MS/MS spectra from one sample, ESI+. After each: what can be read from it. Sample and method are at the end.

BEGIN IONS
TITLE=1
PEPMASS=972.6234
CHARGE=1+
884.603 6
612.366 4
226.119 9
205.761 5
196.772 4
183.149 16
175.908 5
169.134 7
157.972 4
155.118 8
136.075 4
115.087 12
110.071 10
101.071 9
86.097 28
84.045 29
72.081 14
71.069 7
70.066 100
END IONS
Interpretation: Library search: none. Formula: undetermined. Small ions: 169.134 C9H17N2O+, 155.118 C8H15N2O+, 115.087 C5H11N2O+, 110.071 C5H8N3+, 101.071 C4H9N2O+, 86.097 C5H12N+, 84.045 C4H6NO+, 72.081 C4H10N+, 70.066 C4H8N+. Commonly read as 86.097 (leucine or isoleucine immonium), 84.045 (glutamate or glutamine fragment), 70.066 (proline immonium), though other structures fit. tR 273 s.

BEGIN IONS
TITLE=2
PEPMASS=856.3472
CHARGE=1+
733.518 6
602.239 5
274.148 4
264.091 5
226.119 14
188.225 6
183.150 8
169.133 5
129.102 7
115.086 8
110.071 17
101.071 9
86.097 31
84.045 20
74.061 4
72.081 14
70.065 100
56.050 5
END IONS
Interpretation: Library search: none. Formula: undetermined. Small ions: 169.133 C9H17N2O+, 129.102 C6H13N2O+, 115.086 C5H11N2O+, 110.071 C5H8N3+, 101.071 C4H9N2O+, 86.097 C5H12N+, 84.045 C4H6NO+, 72.081 C4H10N+, 70.065 C4H8N+. Commonly read as 110.071 (histidine immonium), 86.097 (leucine or isoleucine immonium), 84.045 (glutamate or glutamine fragment), though other structures fit. tR 278 s.

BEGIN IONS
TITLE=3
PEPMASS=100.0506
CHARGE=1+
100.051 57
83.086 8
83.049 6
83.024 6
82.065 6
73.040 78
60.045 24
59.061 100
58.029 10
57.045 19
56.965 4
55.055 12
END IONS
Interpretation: Tentative composition C3H6N3O+. The call may need more than this one scan. tR 282 s.
Fragment ions: m/z 57.045 C2H5N2+ (HNCO lost); m/z 58.029 C2H4NO+ (CH2N2 lost); m/z 60.045 C2H6NO+ (CN2 lost); m/z 73.040 C2H5N2O+ (HCN lost); m/z 83.024 C3H3N2O+ (NH3 lost); m/z 100.051 C3H6N3O+ (precursor)
Possible structures for C3H5N3O [M+H]+ (probability): cyanomethylurea, N#CCNC(N)=O: 0.13; 5-amino-1H-imidazol-4-ol, Nc1[nH]cnc1O: 0.05; N=C1OC(=N)C1N (in silico): 0.05; 4-amino-1,3-dihydroimidazol-2-one, Nc1c[nH]c(=O)[nH]1: 0.04; 2,5-dihydro-1H-1,3,5-triazin-6-one, O=C1NC=NCN1: 0.03; something else: 0.70

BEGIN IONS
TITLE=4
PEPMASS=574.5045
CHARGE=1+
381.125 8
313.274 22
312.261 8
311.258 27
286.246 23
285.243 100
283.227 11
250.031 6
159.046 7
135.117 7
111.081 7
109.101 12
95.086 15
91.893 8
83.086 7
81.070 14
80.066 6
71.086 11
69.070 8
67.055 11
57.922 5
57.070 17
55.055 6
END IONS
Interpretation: Tentative composition C33H68NO6+. tR 471 s.
Fragment ions: m/z 55.055 C4H7+; m/z 57.070 C4H9+; m/z 67.055 C5H7+; m/z 69.070 C5H9+; m/z 71.086 C5H11+; m/z 81.070 C6H9+; m/z 83.086 C6H11+; m/z 95.086 C7H11+; m/z 109.101 C8H13+; m/z 111.081 C7H11O+; m/z 135.117 C10H15+; m/z 283.227 C17H31O3+; m/z 285.243 C17H33O3+; m/z 311.258 C19H35O3+; m/z 313.274 C19H37O3+

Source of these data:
Source: Homo sapiens
MS platform: Q Exactive
Sample metadata: material: human milk
Accession: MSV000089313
